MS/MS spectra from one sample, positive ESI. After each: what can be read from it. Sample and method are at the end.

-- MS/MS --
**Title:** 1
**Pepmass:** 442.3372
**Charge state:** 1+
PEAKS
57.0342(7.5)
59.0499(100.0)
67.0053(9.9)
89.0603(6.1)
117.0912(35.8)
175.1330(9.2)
[M+NH4]+ of C21H44O8, probably PPG (7), CC(O)COC(C)COC(C)COC(C)COC(C)COC(C)COC(C)CO. Class: Organooxygen compounds. RT = 828 s.
Possible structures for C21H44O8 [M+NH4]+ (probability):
- PPG (7), CC(O)COC(C)COC(C)COC(C)COC(C)COC(C)COC(C)CO: 83%
- CC(O)COCC(C)OCC(C)OCC(C)OCC(C)OCC(C)OCC(C)O: 3%
- none of these: 14%
Assigned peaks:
- 57.0342: C3H5O+
- 59.0499: C3H7O+
- 89.0603: C4H9O2+
- 117.0912: C6H13O2+
- 175.1330: C9H19O3+

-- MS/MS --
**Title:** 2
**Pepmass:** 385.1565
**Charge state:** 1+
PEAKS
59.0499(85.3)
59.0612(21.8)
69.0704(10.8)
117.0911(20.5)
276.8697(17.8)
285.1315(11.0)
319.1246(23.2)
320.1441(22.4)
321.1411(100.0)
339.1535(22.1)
Precursor loses CH2O2 + H2O to 321.1411. By mass alone: 117.0911 C6H13O2+, 69.0704 C5H9+. RT = 840 s

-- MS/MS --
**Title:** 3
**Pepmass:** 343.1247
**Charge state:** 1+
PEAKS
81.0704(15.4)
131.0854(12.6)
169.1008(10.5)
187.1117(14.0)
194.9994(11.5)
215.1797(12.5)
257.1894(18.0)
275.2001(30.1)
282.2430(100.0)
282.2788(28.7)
By mass alone: 131.0854 C10H11+, 81.0704 C6H9+. RT = 830 s

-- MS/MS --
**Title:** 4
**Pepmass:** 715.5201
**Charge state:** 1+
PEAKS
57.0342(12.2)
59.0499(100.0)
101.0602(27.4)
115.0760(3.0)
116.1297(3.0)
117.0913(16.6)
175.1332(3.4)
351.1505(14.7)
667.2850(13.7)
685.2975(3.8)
[M+H]+ of C36H74O13, probably PPG (12), CC(O)COC(C)COC(C)COC(C)COC(C)COC(C)COC(C)COC(C)COC(C)COC(C)COC(C)COC(C)CO. Class: Organooxygen compounds. RT = 838 s.
Possible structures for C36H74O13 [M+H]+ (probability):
- PPG (12), CC(O)COC(C)COC(C)COC(C)COC(C)COC(C)COC(C)COC(C)COC(C)COC(C)COC(C)COC(C)CO: 87%
- none of these: 13%
Assigned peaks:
- 57.0342: C3H5O+
- 59.0499: C3H7O+
- 101.0602: C5H9O2+
- 117.0913: C6H13O2+

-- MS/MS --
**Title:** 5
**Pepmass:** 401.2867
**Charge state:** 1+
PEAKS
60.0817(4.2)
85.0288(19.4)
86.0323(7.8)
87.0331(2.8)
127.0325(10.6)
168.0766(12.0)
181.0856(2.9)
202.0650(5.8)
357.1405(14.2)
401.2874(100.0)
By mass alone: 85.0288 C4H5O2+. RT = 830 s

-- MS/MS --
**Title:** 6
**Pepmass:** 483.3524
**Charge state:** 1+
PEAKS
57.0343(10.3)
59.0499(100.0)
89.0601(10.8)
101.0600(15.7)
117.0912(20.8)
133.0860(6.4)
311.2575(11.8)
[M+H]+ of C24H50O9; best candidate, uncertain: PPG (8), CC(O)COC(C)COC(C)COC(C)COC(C)COC(C)COC(C)COC(C)CO. Class: Organooxygen compounds. RT = 829 s.
Possible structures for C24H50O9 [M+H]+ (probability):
- PPG (8), CC(O)COC(C)COC(C)COC(C)COC(C)COC(C)COC(C)COC(C)CO: 57%
- none of these: 43%
Assigned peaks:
- 57.0343: C3H5O+
- 59.0499: C3H7O+
- 89.0601: C4H9O2+
- 101.0600: C5H9O2+
- 117.0912: C6H13O2+
- 133.0860: C6H13O3+

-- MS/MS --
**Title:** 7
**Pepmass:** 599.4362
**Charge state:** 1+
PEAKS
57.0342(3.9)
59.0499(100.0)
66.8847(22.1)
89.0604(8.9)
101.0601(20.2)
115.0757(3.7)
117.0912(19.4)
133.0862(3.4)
Tentatively CC(O)COC(C)COC(C)COC(C)COC(C)COCC(C)OCC(C)OCC(C)OCC(C)OCC(C)O or a related isomer (C30H62O11, [M+H]+). Class: Organooxygen compounds. RT = 827 s.
Possible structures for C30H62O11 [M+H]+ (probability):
- PPG (10), CC(O)COC(C)COC(C)COC(C)COC(C)COC(C)COC(C)COC(C)COC(C)COC(C)CO: 30%
- CC(O)COC(C)COC(C)COC(C)COC(C)COCC(C)OCC(C)OCC(C)OCC(C)OCC(C)O: 13%
- none of these: 57%
Assigned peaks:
- 59.0499: C3H7O+
- 89.0604: C4H9O2+
- 101.0601: C5H9O2+
- 117.0912: C6H13O2+

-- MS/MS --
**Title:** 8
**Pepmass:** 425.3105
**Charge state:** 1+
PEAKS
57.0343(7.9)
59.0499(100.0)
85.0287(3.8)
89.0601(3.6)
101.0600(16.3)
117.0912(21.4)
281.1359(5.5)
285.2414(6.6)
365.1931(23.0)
[M+H]+ of C21H44O8; best candidate, uncertain: PPG (7), CC(O)COC(C)COC(C)COC(C)COC(C)COC(C)COC(C)CO. Class: Organooxygen compounds. RT = 828 s.
Possible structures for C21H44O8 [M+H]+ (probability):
- PPG (7), CC(O)COC(C)COC(C)COC(C)COC(C)COC(C)COC(C)CO: 70%
- none of these: 30%
Assigned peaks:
- 57.0343: C3H5O+
- 59.0499: C3H7O+
- 101.0600: C5H9O2+
- 117.0912: C6H13O2+

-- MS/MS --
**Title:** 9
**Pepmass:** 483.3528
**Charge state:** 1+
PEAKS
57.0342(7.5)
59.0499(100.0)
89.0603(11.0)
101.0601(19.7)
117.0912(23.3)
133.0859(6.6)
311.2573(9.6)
[M+H]+ of C24H50O9; best candidate, uncertain: PPG (8), CC(O)COC(C)COC(C)COC(C)COC(C)COC(C)COC(C)COC(C)CO. Class: Organooxygen compounds. RT = 822 s.
Possible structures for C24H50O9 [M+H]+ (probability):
- PPG (8), CC(O)COC(C)COC(C)COC(C)COC(C)COC(C)COC(C)COC(C)CO: 57%
- none of these: 43%
Assigned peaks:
- 57.0342: C3H5O+
- 59.0499: C3H7O+
- 89.0603: C4H9O2+
- 101.0601: C5H9O2+
- 117.0912: C6H13O2+
- 133.0859: C6H13O3+

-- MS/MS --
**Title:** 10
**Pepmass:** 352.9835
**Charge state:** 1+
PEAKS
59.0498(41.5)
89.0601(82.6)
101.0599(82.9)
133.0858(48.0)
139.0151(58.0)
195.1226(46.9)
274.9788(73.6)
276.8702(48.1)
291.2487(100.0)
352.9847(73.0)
By mass alone: 101.0599 C5H9O2+, 89.0601 C4H9O2+, 59.0498 C3H7O+. RT = 829 s

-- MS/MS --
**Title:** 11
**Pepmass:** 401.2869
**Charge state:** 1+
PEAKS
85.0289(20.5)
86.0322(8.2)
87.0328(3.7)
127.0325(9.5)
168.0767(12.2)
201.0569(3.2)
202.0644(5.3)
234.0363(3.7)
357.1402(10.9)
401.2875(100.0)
By mass alone: 168.0767 C7H10N3O2+, 85.0289 C4H5O2+. RT = 824 s

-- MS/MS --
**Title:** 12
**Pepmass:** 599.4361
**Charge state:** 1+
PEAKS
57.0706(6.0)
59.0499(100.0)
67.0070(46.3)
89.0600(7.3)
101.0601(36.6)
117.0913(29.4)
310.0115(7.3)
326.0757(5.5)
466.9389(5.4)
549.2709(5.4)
Tentatively CC(O)COC(C)COC(C)COC(C)COC(C)COCC(C)OCC(C)OCC(C)OCC(C)OCC(C)O or a related isomer (C30H62O11, [M+H]+). Class: Organooxygen compounds. RT = 821 s.
Possible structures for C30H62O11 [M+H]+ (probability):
- PPG (10), CC(O)COC(C)COC(C)COC(C)COC(C)COC(C)COC(C)COC(C)COC(C)COC(C)CO: 30%
- CC(O)COC(C)COC(C)COC(C)COC(C)COCC(C)OCC(C)OCC(C)OCC(C)OCC(C)O: 13%
- none of these: 57%
Assigned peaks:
- 57.0706: C4H9+
- 59.0499: C3H7O+
- 89.0600: C4H9O2+
- 101.0601: C5H9O2+
- 117.0913: C6H13O2+

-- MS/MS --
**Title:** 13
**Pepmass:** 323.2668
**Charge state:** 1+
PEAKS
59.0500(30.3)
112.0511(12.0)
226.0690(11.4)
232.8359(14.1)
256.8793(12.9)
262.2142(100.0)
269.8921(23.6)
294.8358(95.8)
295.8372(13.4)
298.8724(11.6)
By mass alone: 112.0511 C4H6N3O+. RT = 824 s

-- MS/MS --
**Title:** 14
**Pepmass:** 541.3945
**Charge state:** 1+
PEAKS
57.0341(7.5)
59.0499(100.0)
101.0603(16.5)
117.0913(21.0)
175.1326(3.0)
[M+H]+ of C27H56O10, probably PPG (9), CC(O)COC(C)COC(C)COC(C)COC(C)COC(C)COC(C)COC(C)COC(C)CO. Class: Organooxygen compounds. RT = 836 s.
Possible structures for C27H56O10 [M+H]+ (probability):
- PPG (9), CC(O)COC(C)COC(C)COC(C)COC(C)COC(C)COC(C)COC(C)COC(C)CO: 70%
- none of these: 30%
Assigned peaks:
- 57.0341: C3H5O+
- 59.0499: C3H7O+
- 101.0603: C5H9O2+
- 117.0913: C6H13O2+

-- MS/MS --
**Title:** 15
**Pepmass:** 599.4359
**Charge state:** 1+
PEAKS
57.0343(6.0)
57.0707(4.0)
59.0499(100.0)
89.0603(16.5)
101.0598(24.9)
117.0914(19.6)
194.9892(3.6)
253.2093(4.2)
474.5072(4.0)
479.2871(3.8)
Tentatively CC(O)COC(C)COC(C)COC(C)COC(C)COCC(C)OCC(C)OCC(C)OCC(C)OCC(C)O or a related isomer (C30H62O11, [M+H]+). Class: Organooxygen compounds. RT = 834 s.
Possible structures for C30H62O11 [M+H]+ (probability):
- PPG (10), CC(O)COC(C)COC(C)COC(C)COC(C)COC(C)COC(C)COC(C)COC(C)COC(C)CO: 30%
- CC(O)COC(C)COC(C)COC(C)COC(C)COCC(C)OCC(C)OCC(C)OCC(C)OCC(C)O: 13%
- none of these: 57%
Assigned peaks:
- 57.0343: C3H5O+
- 59.0499: C3H7O+
- 89.0603: C4H9O2+
- 101.0598: C5H9O2+
- 117.0914: C6H13O2+

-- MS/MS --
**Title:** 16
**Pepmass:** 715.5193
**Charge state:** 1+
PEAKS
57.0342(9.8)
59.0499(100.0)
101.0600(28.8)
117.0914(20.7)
[M+H]+ of C36H74O13, probably PPG (12), CC(O)COC(C)COC(C)COC(C)COC(C)COC(C)COC(C)COC(C)COC(C)COC(C)COC(C)COC(C)CO. Class: Organooxygen compounds. RT = 818 s.
Possible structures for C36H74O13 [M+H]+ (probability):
- PPG (12), CC(O)COC(C)COC(C)COC(C)COC(C)COC(C)COC(C)COC(C)COC(C)COC(C)COC(C)COC(C)CO: 89%
- none of these: 11%
Assigned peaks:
- 57.0342: C3H5O+
- 59.0499: C3H7O+
- 101.0600: C5H9O2+
- 117.0914: C6H13O2+

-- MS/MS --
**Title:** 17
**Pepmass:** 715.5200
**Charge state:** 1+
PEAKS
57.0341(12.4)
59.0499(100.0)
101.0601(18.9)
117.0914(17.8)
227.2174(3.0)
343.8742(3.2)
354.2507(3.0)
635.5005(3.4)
[M+H]+ of C36H74O13, probably PPG (12), CC(O)COC(C)COC(C)COC(C)COC(C)COC(C)COC(C)COC(C)COC(C)COC(C)COC(C)COC(C)CO. Class: Organooxygen compounds. RT = 831 s.
Possible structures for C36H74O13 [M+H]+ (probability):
- PPG (12), CC(O)COC(C)COC(C)COC(C)COC(C)COC(C)COC(C)COC(C)COC(C)COC(C)COC(C)COC(C)CO: 89%
- none of these: 11%
Assigned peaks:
- 57.0341: C3H5O+
- 59.0499: C3H7O+
- 101.0601: C5H9O2+
- 117.0914: C6H13O2+

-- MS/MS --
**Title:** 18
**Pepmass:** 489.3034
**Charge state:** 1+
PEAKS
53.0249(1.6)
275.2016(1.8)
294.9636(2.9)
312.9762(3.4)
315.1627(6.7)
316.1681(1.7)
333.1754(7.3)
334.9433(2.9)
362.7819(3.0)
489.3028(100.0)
The ion is C23H46NaO9+. Another ion of the same compound would help confirm this. RT = 821 s

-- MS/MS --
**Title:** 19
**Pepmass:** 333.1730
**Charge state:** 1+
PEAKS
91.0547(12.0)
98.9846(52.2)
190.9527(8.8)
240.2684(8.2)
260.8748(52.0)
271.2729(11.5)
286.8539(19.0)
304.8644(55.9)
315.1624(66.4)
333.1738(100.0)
Precursor loses H2O to 315.1624. By mass alone: 91.0547 C7H7+. RT = 826 s

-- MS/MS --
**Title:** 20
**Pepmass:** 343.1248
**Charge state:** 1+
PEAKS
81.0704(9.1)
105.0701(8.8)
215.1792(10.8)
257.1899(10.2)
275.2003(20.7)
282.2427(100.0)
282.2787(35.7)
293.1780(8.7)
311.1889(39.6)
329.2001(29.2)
By mass alone: 105.0701 C8H9+, 81.0704 C6H9+. RT = 835 s

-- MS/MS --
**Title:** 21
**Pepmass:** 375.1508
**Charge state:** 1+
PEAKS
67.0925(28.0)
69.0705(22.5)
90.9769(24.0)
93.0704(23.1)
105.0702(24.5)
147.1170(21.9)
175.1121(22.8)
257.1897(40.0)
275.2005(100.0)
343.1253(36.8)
Precursor loses CH4O to 343.1253. By mass alone: 147.1170 C11H15+, 105.0702 C8H9+, 93.0704 C7H9+, 69.0705 C5H9+. RT = 821 s

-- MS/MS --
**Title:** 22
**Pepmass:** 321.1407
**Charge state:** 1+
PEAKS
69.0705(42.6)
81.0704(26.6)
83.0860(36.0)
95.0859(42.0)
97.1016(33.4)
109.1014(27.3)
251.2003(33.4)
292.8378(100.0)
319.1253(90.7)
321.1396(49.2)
By mass alone: 109.1014 C8H13+, 97.1016 C7H13+, 95.0859 C7H11+, 83.0860 C6H11+, 81.0704 C6H9+, 69.0705 C5H9+. RT = 838 s

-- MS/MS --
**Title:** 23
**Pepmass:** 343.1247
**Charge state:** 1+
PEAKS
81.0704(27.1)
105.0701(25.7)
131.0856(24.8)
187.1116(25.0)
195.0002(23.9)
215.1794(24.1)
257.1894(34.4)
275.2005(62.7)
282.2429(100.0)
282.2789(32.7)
By mass alone: 131.0856 C10H11+, 105.0701 C8H9+, 81.0704 C6H9+. RT = 824 s

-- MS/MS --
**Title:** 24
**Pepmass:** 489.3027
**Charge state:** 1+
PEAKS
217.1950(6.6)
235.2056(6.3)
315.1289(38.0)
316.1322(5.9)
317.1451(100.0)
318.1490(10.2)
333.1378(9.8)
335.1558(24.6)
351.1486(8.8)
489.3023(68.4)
Ion formula probably C23H46NaO9+. Another ion of the same compound would help confirm this. Some main peaks are unassigned, so the spectrum may be mixed. RT = 839 s

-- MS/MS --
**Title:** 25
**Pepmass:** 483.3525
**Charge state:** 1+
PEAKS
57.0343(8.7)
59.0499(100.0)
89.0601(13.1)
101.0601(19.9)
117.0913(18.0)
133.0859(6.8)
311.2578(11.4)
[M+H]+ of C24H50O9; best candidate, uncertain: PPG (8), CC(O)COC(C)COC(C)COC(C)COC(C)COC(C)COC(C)COC(C)CO. Class: Organooxygen compounds. RT = 835 s.
Possible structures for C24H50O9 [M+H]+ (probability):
- PPG (8), CC(O)COC(C)COC(C)COC(C)COC(C)COC(C)COC(C)COC(C)CO: 57%
- none of these: 43%
Assigned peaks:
- 57.0343: C3H5O+
- 59.0499: C3H7O+
- 89.0601: C4H9O2+
- 101.0601: C5H9O2+
- 117.0913: C6H13O2+
- 133.0859: C6H13O3+

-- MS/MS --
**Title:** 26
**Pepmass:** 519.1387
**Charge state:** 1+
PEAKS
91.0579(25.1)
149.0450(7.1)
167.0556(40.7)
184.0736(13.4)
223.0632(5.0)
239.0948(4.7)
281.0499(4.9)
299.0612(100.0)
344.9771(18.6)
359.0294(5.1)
Reads as siloxane background ion. RT = 825 s

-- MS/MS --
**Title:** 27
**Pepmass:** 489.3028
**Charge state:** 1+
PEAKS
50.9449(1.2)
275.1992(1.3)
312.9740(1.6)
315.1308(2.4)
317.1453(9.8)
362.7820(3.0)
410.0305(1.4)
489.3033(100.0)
The ion is C23H46NaO9+. Another ion of the same compound would help confirm this. RT = 833 s

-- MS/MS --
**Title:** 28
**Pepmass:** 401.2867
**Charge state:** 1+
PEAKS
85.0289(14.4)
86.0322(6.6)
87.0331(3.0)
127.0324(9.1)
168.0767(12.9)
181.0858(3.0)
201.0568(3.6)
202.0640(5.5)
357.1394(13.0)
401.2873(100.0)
By mass alone: 168.0767 C7H10N3O2+, 85.0289 C4H5O2+. RT = 818 s

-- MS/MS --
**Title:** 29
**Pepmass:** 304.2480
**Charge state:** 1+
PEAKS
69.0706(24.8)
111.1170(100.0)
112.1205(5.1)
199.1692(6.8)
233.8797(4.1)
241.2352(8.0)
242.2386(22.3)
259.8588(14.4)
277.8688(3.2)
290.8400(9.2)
[M+NH4]+ of C16H30O4; best candidate, uncertain: 2,2,4-Trimethyl-1,3-pentadienol diisobutyrate, CC(C)C(=O)OCC(C)(C)C(OC(=O)C(C)C)C(C)C. RT = 836 s.
Possible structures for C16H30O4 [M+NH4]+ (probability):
- 2,2,4-Trimethyl-1,3-pentadienol diisobutyrate, CC(C)C(=O)OCC(C)(C)C(OC(=O)C(C)C)C(C)C: 69%
- (3-butanoyloxy-2,2,4-trimethylpentyl) butanoate, CCCC(=O)OCC(C)(C)C(OC(=O)CCC)C(C)C: 5%
- none of these: 26%
Assigned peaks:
- 69.0706: C5H9+
- 111.1170: C8H15+
- 199.1692: C12H23O2+

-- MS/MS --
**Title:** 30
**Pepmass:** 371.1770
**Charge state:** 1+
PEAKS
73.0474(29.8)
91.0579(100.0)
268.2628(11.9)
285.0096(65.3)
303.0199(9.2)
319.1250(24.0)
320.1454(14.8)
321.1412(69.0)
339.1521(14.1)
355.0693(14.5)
Precursor loses CH4O to 339.1521. RT = 838 s

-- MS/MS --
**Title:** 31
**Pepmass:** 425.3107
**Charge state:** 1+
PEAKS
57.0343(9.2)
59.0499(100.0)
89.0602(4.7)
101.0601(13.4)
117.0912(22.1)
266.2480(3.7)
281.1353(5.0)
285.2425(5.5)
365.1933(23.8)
[M+H]+ of C21H44O8, probably PPG (7), CC(O)COC(C)COC(C)COC(C)COC(C)COC(C)COC(C)CO. Class: Organooxygen compounds. RT = 823 s.
Possible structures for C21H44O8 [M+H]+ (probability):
- PPG (7), CC(O)COC(C)COC(C)COC(C)COC(C)COC(C)COC(C)CO: 70%
- none of these: 30%
Assigned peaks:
- 57.0343: C3H5O+
- 59.0499: C3H7O+
- 89.0602: C4H9O2+
- 101.0601: C5H9O2+
- 117.0912: C6H13O2+

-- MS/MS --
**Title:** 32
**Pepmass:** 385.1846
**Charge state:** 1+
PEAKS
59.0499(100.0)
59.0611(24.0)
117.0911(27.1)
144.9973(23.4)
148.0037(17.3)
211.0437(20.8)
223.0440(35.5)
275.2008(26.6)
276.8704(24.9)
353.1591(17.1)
Precursor loses CH4O to 353.1591. By mass alone: 117.0911 C6H13O2+. RT = 822 s

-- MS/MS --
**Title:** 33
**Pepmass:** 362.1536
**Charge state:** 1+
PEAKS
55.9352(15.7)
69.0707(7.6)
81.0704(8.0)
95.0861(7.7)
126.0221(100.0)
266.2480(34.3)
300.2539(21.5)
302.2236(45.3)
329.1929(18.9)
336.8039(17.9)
By mass alone: 95.0861 C7H11+, 81.0704 C6H9+. RT = 826 s

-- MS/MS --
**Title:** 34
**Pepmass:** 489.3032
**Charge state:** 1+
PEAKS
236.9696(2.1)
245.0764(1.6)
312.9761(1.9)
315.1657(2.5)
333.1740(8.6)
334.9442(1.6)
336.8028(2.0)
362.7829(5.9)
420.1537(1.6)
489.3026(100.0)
The ion is C23H46NaO9+. Another ion of the same compound would help confirm this. RT = 826 s

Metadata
Organism: Bathymodiolus puteoserpentis
Instrument: Q Exactive
Preparation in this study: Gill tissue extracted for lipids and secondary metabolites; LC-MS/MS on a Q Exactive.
Material: gill tissue
Title: Bathymodiolus comp
Keywords: metabolomics
